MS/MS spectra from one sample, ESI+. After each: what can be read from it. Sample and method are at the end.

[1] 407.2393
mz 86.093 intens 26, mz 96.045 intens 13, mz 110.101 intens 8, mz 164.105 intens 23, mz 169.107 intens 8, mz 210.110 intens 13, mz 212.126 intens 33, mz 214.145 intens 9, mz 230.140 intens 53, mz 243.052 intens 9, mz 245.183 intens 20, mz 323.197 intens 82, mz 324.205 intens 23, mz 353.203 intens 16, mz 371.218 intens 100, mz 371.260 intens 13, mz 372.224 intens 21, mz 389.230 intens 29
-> By mass alone: 169.107 C7H13N4O+. Formula: undetermined. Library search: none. RT = 134 s

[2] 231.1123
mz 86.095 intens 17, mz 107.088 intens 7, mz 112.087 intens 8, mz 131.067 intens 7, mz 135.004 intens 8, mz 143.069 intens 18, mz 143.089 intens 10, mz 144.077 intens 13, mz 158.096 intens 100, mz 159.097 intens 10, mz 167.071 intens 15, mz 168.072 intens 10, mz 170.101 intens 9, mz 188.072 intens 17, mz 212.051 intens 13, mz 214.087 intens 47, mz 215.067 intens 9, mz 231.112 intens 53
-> Tentatively Tetrahydroharman-3-carboxylic acid, CC1NC(C(=O)O)Cc2c1[nH]c1ccccc21 (C13H14N2O2, [M+H]+). RT = 135 s

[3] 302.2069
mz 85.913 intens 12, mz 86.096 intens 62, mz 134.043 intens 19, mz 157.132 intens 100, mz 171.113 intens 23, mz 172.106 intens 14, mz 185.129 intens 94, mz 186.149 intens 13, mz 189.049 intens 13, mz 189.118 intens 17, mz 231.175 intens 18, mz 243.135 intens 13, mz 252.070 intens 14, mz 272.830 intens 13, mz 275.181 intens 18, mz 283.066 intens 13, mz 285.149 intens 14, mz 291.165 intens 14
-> Best ion formula, uncertain: C14H28N3O4+. RT = 137 s

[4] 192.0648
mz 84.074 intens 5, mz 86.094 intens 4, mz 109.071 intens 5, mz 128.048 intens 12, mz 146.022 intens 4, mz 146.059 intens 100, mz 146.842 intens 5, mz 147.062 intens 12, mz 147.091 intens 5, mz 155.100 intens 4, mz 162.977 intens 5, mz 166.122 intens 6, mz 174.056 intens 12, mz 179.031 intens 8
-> Tentatively (2-oxo-2,3-dihydro-1H-indol-3-yl)acetic acid, O=C(O)CC1C(O)=Nc2ccccc21 (C10H9NO3, [M+H]+). This scan alone may not settle the call. RT = 139 s.
Peak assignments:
m/z 146.059 C9H8NO+ (loss of CH2O2)
Ranked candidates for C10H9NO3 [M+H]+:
57% (2-oxo-2,3-dihydro-1H-indol-3-yl)acetic acid, O=C(O)CC1C(O)=Nc2ccccc21
4% 5-hydroxyindole-3-acetic acid, O=C(O)Cc1c[nH]c2ccc(O)cc12
39% other

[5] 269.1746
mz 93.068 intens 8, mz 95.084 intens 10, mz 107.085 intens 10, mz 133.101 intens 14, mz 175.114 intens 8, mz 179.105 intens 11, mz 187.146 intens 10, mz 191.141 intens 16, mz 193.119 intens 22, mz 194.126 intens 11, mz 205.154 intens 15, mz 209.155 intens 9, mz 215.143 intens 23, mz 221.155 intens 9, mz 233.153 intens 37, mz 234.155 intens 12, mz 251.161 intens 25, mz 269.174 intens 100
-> Neutral losses: 2 H2O to 233.153, 3 H2O to 215.143. By mass alone: 107.085 C8H11+. Formula: undetermined. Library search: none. RT = 141 s

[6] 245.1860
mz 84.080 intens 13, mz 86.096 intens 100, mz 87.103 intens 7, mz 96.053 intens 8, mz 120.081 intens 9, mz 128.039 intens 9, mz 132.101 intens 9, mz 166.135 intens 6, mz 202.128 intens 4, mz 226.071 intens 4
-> Tentatively Leucylleucine, CC(C)CC(N)C(=O)NC(CC(C)C)C(=O)O or a related isomer (C12H24N2O3, [M+H]+). Likely class: Carboxylic acids and derivatives. This scan alone may not settle the call. RT = 142 s.
Peak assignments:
m/z 132.101 C6H14NO2+
m/z 86.096 C5H12N+
m/z 84.080 C5H10N+
Ranked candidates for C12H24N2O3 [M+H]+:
20% Leucylleucine, CC(C)CC(N)C(=O)NC(CC(C)C)C(=O)O
6% H-Leu-Ile-OH, CCC(C)C(NC(=O)C(N)CC(C)C)C(=O)O
6% 2-[[(2S)-2-amino-4-methylpentanoyl]amino]hexanoic acid, CCCCC(NC(=O)C(N)CC(C)C)C(=O)O
68% other

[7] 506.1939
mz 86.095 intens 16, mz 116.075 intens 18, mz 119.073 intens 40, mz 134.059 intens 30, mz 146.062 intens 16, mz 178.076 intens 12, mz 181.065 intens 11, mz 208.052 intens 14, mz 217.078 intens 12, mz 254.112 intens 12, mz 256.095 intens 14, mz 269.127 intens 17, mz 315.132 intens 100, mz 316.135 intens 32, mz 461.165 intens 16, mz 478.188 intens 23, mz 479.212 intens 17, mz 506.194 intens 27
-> Best ion formula, uncertain: C27H28N3O7+. This scan alone may not settle the call. RT = 142 s.
Peak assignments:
m/z 506.194 C27H28N3O7+ (precursor)
m/z 315.132 C17H19N2O4+
m/z 269.127 C16H17N2O2+
m/z 256.095 C15H14NO3+
m/z 254.112 C11H16N3O4+
m/z 181.065 C13H9O+
m/z 134.059 C8H8NO+
m/z 119.073 C8H9N+•

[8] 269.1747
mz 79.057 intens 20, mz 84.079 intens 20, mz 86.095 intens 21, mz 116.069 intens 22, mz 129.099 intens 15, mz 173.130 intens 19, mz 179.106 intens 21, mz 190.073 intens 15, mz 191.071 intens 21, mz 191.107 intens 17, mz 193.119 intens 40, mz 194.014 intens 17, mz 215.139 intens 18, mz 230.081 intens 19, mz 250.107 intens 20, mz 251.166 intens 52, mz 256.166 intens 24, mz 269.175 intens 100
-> Formula: undetermined. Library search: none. RT = 143 s

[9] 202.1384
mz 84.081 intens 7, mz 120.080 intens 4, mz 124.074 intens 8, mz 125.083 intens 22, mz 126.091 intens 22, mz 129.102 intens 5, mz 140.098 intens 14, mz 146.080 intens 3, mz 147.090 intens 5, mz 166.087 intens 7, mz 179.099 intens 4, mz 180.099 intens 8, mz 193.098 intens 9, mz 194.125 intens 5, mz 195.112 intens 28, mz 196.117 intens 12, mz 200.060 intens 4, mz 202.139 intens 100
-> Formula: undetermined. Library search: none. RT = 144 s

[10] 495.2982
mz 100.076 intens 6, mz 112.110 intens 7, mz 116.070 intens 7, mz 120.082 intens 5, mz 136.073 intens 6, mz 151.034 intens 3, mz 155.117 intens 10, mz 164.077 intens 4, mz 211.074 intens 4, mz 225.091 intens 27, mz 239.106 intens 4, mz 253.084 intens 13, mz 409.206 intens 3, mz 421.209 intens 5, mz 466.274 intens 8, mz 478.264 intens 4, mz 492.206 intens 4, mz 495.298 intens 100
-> By mass alone: 155.117 C8H15N2O+, 116.070 C5H10NO2+. Formula: undetermined. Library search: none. RT = 144 s

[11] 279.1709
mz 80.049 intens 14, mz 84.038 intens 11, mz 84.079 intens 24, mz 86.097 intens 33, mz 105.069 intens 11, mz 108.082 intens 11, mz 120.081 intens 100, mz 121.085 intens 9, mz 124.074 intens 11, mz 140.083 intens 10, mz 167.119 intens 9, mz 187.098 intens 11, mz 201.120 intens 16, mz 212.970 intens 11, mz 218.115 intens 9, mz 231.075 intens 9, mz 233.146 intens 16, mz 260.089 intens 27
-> C15H23N2O3+; most likely C15H22N2O3 as [M+H]+. No structure assigned. This scan alone may not settle the call. RT = 145 s.
Peak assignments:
m/z 187.098 C12H13NO+•
m/z 120.081 C8H10N+
m/z 105.069 C8H9+
m/z 86.097 C5H12N+
m/z 80.049 C5H6N+

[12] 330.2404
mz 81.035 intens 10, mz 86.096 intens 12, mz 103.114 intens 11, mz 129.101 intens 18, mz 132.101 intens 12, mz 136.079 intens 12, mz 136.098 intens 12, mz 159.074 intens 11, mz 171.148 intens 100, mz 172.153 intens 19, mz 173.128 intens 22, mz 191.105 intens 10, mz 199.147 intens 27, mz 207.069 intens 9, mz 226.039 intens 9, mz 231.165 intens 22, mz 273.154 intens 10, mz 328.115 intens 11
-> By mass alone: 132.101 C6H14NO2+, 86.096 C5H12N+. Formula: undetermined. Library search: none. RT = 146 s

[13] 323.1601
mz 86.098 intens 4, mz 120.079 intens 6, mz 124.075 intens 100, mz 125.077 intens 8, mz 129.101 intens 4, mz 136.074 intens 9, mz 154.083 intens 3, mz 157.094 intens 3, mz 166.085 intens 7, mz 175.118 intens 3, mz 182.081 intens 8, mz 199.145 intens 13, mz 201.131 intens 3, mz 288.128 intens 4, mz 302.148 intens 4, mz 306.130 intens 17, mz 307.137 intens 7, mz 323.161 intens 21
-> C16H23N2O5+; most likely C16H22N2O5 as [M+H]+. No structure assigned. This scan alone may not settle the call. RT = 147 s.
Peak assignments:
m/z 323.161 C16H23N2O5+ (precursor)
m/z 182.081 C9H12NO3+
m/z 166.085 C9H12NO2+
m/z 136.074 C8H10NO+
m/z 124.075 C7H10NO+

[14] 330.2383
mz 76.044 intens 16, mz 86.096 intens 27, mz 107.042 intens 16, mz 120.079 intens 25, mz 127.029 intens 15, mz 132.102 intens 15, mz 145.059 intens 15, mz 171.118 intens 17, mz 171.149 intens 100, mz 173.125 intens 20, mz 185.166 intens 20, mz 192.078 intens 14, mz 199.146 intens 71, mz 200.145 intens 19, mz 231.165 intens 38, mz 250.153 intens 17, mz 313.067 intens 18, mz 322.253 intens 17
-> C16H32N3O4+; most likely C16H31N3O4 as [M+H]+. No structure assigned. RT = 147 s

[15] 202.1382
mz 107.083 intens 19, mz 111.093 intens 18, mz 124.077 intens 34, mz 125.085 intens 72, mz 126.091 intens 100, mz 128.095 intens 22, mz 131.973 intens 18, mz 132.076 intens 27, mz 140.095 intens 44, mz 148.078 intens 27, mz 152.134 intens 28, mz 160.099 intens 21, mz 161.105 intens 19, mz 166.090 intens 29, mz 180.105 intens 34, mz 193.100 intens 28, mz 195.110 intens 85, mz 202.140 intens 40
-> Formula: undetermined. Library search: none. RT = 147 s

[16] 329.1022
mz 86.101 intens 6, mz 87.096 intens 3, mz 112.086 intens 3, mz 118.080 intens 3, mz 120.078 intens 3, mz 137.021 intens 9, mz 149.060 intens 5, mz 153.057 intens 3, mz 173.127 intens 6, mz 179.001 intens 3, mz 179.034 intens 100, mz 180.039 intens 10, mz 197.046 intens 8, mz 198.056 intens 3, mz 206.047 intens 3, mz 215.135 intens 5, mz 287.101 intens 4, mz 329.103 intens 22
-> Best ion formula, uncertain: C18H17O6+. This scan alone may not settle the call. RT = 150 s.
Peak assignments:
m/z 329.103 C18H17O6+ (precursor)
m/z 179.034 C9H7O4+

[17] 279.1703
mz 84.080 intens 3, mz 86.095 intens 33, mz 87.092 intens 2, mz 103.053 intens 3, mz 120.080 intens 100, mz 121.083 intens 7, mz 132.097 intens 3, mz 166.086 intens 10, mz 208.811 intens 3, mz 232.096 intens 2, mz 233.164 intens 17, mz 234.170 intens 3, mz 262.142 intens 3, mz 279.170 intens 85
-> Tentatively H-Phe-Leu-OH, CC(C)CC(NC(=O)C(N)Cc1ccccc1)C(=O)O or a related isomer (C15H22N2O3, [M+H]+). Likely class: Carboxylic acids and derivatives. RT = 150 s.
Peak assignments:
m/z 279.170 C15H23N2O3+ (precursor)
m/z 233.164 C14H21N2O+ (loss of CH2O2)
m/z 166.086 C9H12NO2+
m/z 120.080 C8H10N+

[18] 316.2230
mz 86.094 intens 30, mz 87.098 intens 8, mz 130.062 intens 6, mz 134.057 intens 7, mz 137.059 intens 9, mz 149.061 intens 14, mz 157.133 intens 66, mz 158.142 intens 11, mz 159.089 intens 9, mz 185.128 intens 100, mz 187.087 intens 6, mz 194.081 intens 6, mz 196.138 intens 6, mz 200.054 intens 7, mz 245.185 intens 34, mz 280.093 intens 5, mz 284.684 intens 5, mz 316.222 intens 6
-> Best ion formula, uncertain: C15H30N3O4+. RT = 152 s.
Peak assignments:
m/z 316.222 C15H30N3O4+ (precursor)
m/z 245.185 C12H25N2O3+ (loss of C3H5NO)
m/z 185.128 C9H17N2O2+
m/z 157.133 C8H17N2O+
m/z 137.059 C8H9O2+
Ranked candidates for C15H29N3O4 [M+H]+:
15% Leu-Ala-Leu, CC(C)CC(N)C(=O)NC(C)C(=O)NC(CC(C)C)C(=O)O
7% Ala-Ile-Ile, CCC(C)C(NC(=O)C(NC(=O)C(C)N)C(C)CC)C(=O)O
6% Ala-Ile-Leu, CCC(C)C(NC(=O)C(C)N)C(=O)NC(CC(C)C)C(=O)O
6% Ala-Leu-Ile, CCC(C)C(NC(=O)C(CC(C)C)NC(=O)C(C)N)C(=O)O
5% Ala-Leu-Leu, CC(C)CC(NC(=O)C(CC(C)C)NC(=O)C(C)N)C(=O)O
61% other

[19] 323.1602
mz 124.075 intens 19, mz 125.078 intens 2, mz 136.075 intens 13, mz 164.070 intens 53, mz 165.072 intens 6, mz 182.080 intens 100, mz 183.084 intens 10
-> Best ion formula, uncertain: C16H23N2O5+. RT = 153 s.
Peak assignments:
m/z 182.080 C9H12NO3+
m/z 164.070 C9H10NO2+
m/z 136.075 C8H10NO+
m/z 124.075 C7H10NO+

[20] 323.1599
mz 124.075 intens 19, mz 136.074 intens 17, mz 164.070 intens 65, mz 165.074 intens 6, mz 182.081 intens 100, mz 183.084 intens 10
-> Best ion formula, uncertain: C16H23N2O5+. RT = 154 s.
Peak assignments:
m/z 182.081 C9H12NO3+
m/z 164.070 C9H10NO2+
m/z 124.075 C7H10NO+

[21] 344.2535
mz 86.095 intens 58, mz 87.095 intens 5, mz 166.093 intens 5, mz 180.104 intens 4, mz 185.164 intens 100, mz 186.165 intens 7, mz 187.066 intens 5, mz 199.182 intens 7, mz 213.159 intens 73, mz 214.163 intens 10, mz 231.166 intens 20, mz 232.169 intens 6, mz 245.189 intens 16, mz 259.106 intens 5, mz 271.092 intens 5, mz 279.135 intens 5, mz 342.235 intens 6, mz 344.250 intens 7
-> Best ion formula, uncertain: C17H34N3O4+. This scan alone may not settle the call. RT = 154 s.
Peak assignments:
m/z 344.250 C17H34N3O4+ (precursor)
m/z 213.159 C11H21N2O2+
m/z 185.164 C10H21N2O+
Ranked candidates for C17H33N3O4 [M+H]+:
6% Val-Ile-Ile, CCC(C)C(NC(=O)C(NC(=O)C(N)C(C)C)C(C)CC)C(=O)O
6% Leu-Val-Ile, CCC(C)C(NC(=O)C(NC(=O)C(N)CC(C)C)C(C)C)C(=O)O
4% Ile-Val-Ile, CCC(C)C(N)C(=O)NC(C(=O)NC(C(=O)O)C(C)CC)C(C)C
4% Val-Ile-Leu, CCC(C)C(NC(=O)C(N)C(C)C)C(=O)NC(CC(C)C)C(=O)O
3% Ile-Val-Leu, CCC(C)C(N)C(=O)NC(C(=O)NC(CC(C)C)C(=O)O)C(C)C
77% other

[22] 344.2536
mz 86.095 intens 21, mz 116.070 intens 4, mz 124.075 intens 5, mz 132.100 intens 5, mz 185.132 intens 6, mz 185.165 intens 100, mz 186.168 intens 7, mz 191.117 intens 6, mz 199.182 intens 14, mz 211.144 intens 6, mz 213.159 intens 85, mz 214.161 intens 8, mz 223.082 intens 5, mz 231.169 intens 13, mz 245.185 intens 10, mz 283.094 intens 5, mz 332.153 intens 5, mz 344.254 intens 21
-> Best ion formula, uncertain: C17H34N3O4+. This scan alone may not settle the call. RT = 155 s

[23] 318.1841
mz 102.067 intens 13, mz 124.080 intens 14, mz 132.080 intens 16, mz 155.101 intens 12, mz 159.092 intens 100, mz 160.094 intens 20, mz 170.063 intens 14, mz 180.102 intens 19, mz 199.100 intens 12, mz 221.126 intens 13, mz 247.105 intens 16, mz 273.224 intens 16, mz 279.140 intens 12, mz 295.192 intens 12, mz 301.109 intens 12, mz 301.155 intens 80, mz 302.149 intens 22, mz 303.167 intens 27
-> By mass alone: 132.080 C9H10N+. Formula: undetermined. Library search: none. RT = 157 s

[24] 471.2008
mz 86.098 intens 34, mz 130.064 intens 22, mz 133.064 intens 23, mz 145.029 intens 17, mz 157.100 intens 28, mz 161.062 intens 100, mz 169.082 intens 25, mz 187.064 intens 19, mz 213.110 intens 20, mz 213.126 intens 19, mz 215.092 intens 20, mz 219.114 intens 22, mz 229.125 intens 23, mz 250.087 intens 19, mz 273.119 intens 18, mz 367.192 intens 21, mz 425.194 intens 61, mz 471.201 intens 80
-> Neutral losses: CH2O2 to 425.194. By mass alone: 130.064 C9H8N+. Possible markers: 130.064 (indole methylene). Formula: undetermined. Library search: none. RT = 161 s

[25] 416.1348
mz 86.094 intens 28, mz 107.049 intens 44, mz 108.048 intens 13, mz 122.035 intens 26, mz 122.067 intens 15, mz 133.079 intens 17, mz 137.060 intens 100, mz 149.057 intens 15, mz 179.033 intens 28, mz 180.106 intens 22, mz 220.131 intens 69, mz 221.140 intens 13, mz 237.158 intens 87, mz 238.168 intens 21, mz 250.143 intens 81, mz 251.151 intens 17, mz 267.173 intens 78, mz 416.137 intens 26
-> By mass alone: 137.060 C8H9O2+, 107.049 C7H7O+. Formula: undetermined. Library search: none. RT = 163 s

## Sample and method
Sample origin: Homo sapiens
Mass spectrometer: maXis
This injection: method: reverse phase C18, ESI positive, maXis II; clinical group: liver cirrhosis; extract: methanol-water (1:1); material: feces
Dataset: twin study
